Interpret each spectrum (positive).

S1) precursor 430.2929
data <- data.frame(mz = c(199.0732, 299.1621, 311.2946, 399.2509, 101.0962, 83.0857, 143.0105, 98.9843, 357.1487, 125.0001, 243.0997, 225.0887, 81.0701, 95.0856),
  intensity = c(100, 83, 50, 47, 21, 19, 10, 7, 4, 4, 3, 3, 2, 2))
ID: Best ion formula, uncertain: C19H45NO7P+. Retention 10.3 min.
Peak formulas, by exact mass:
  83.0857: C6H11+
  98.9843: H4O4P+
  101.0962: C6H13O+
  125.0001: C2H6O4P+
  143.0105: C2H8O5P+
  199.0732: C6H16O5P+
  299.1621: C12H28O6P+
  399.2509: C18H40O7P+ loss of CH5N

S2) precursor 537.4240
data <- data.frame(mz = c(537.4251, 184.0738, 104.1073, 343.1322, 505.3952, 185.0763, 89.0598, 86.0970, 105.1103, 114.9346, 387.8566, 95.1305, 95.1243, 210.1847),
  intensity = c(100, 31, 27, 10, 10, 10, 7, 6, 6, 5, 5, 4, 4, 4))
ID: Fragments with one fitting formula: 104.1073 C5H14NO+, 89.0598 C4H9O2+, 86.0970 C5H12N+. Retention 10.5 min.

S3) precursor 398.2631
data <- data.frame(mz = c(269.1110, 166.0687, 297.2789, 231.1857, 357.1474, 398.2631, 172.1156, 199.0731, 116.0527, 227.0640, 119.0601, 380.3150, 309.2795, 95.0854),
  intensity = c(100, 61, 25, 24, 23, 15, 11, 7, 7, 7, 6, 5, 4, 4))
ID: Best ion formula, uncertain: C24H36N3S+. Retention 10.3 min.
Peak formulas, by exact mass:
  116.0527: C5H10NS+
  119.0601: C7H7N2+
  166.0687: C9H12NS+
  172.1156: C9H18NS+
  227.0640: C13H11N2S+
  231.1857: C15H23N2+
  269.1110: C16H17N2S+
  398.2631: precursor

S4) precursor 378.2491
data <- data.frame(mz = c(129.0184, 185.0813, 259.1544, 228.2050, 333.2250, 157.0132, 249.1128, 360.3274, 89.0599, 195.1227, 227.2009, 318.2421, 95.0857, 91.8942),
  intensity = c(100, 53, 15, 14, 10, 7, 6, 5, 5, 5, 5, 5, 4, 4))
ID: [M+NH4]+ of C18H32O7; best candidate, uncertain: Tributyl citrate, CCCCOC(=O)CC(O)(CC(=O)OCCCC)C(=O)OCCCC. Likely class: Carboxylic acids and derivatives. Retention 10.5 min.
Peak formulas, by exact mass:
  89.0599: C4H9O2+
  95.0857: C7H11+
  129.0184: C5H5O4+
  157.0132: C6H5O5+
  185.0813: C9H13O4+
  195.1227: C8H19O5+
  227.2009: C14H27O2+
  259.1544: C13H23O5+
Ranked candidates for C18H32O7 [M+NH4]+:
  Tributyl citrate, CCCCOC(=O)CC(O)(CC(=O)OCCCC)C(=O)OCCCC (65%)
  tris(2-methylpropyl) 2-hydroxypropane-1,2,3-tricarboxylate, CC(C)COC(=O)CC(O)(CC(=O)OCC(C)C)C(=O)OCC(C)C (12%)
  CCCCOC(=O)CC(O)(CC(=O)OCC(C)C)C(=O)OCC(C)C (5%)
  CCCCCCCCOC(=O)CC(O)(CC(=O)OCCCC)C(=O)O (3%)
  none of these (15%)

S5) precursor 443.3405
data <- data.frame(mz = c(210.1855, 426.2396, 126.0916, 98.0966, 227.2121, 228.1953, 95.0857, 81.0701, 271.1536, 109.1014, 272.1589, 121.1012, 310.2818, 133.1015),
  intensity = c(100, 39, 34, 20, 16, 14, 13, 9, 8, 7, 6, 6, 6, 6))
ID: Fragments with one fitting formula: 133.1015 C10H13+, 126.0916 C7H12NO+, 121.1012 C9H13+, 109.1014 C8H13+, 98.0966 C6H12N+, 95.0857 C7H11+, 81.0701 C6H9+. Retention 10.6 min.

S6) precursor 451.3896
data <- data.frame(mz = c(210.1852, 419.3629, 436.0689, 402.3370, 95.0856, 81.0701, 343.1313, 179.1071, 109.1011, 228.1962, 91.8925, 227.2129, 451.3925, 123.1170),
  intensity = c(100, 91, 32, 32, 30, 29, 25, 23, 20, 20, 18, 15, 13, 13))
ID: Best ion formula, uncertain: C27H51N2O3+. Retention 10.5 min.
Peak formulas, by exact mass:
  81.0701: C6H9+
  95.0856: C7H11+
  109.1011: C8H13+
  123.1170: C9H15+
  179.1071: C11H15O2+
  210.1852: C13H24NO+
  227.2129: C13H27N2O+
  228.1962: C13H26NO2+
  402.3370: C26H44NO2+ loss of CH7NO
  419.3629: C26H47N2O2+ loss of CH4O
  451.3925: precursor

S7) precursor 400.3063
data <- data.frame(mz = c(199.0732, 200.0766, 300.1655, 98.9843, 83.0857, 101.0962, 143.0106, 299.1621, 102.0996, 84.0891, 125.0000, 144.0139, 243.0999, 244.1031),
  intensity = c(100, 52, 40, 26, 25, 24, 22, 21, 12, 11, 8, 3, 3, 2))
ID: Composition C22H42NO5+; not identified further. A better scan would help confirm this. Some main peaks are unassigned, so the spectrum may be mixed. Retention 10.3 min.

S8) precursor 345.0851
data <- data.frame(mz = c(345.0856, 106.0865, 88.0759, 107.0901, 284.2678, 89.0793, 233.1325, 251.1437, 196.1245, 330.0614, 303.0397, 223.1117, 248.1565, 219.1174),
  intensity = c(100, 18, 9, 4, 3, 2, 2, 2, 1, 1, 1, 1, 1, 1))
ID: Fragments with one fitting formula: 106.0865 C4H12NO2+, 88.0759 C4H10NO+. Ranked ion formulas (unconfirmed): C13H18N2O7P+ (score 0.13, explains 36%). Retention 10.7 min.

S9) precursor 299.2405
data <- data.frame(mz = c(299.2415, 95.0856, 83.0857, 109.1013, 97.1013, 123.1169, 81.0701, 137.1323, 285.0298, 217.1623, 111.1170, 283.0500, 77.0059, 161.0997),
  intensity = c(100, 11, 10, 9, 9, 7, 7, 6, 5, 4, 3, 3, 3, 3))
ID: Ion C18H35OS+, likely [M+H]+ of C18H34OS; structure open. Retention 10.8 min.
Peak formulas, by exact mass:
  77.0059: C2H5OS+
  81.0701: C6H9+
  83.0857: C6H11+
  95.0856: C7H11+
  97.1013: C7H13+
  109.1013: C8H13+
  111.1170: C8H15+
  123.1169: C9H15+
  137.1323: C10H17+
  161.0997: C8H17OS+
  217.1623: C12H25OS+ loss of C6H10
  299.2415: precursor

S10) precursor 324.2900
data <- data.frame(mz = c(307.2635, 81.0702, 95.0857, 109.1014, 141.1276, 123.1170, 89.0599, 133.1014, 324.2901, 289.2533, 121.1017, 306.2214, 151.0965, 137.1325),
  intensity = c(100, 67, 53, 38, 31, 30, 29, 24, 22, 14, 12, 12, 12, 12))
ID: Tentatively the lipid FA 20:3 (C20H34O2, [M+NH4]+). Retention 10.6 min.
Peak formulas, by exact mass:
  81.0702: C6H9+
  95.0857: C7H11+
  109.1014: C8H13+
  121.1017: C9H13+
  123.1170: C9H15+
  133.1014: C10H13+
  137.1325: C10H17+
  141.1276: C9H17O+
  289.2533: C20H33O+ loss of H2O + NH3
  307.2635: C20H35O2+ loss of NH3
  324.2901: precursor

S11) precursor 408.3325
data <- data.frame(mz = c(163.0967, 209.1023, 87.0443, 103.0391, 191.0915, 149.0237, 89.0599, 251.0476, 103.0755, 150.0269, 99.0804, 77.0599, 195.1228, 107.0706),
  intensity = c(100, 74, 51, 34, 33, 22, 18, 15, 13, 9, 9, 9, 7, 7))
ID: Ranked ion formulas (unconfirmed): C21H46NO6+ (score 0.76, explains 91%). The first would be C21H42O6 as [M+NH4]+. If C21H46NO6+: peaks explained: 209.1023 C8H17O6+, 195.1228 C8H19O5+, 191.0915 C8H15O5+, 163.0967 C7H15O4+, 107.0706 C4H11O3+, 103.0755 C5H11O2+, 103.0391 C4H7O3+, 99.0804 C6H11O+, 87.0443 C4H7O2+, 77.0599 C3H9O2+. Retention 10.8 min.

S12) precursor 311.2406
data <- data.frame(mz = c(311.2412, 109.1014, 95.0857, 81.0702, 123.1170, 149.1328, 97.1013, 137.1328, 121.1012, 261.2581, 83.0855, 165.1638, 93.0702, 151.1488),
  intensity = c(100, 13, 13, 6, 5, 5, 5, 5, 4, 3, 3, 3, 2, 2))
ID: Fragments with one fitting formula: 165.1638 C12H21+, 151.1488 C11H19+, 149.1328 C11H17+, 137.1328 C10H17+, 123.1170 C9H15+, 121.1012 C9H13+, 109.1014 C8H13+, 97.1013 C7H13+, 95.0857 C7H11+, 93.0702 C7H9+, 83.0855 C6H11+, 81.0702 C6H9+. Ranked ion formulas (unconfirmed): C19H35OS+ (score 0.16, explains 79%). Retention 10.9 min.

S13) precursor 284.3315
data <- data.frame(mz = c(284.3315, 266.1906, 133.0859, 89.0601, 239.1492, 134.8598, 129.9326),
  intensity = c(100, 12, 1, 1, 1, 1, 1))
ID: Best ion formula, uncertain: C19H42N+. Retention 10.7 min.

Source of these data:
Source given for the study: Ocean Environmental Samples
Acquired on: Q Exactive
Study design: Environmental ocean samples collected (EcoHAB, MBARI) were profiled by untargeted LC-MS on a Q Exactive. Domoic acid and related toxin standards, blanks and QC runs were included. No experimental comparison is designed.
Method: Q Exactive
Study: 220420 EcoHABMBARI0421 EnvMetabOrbi
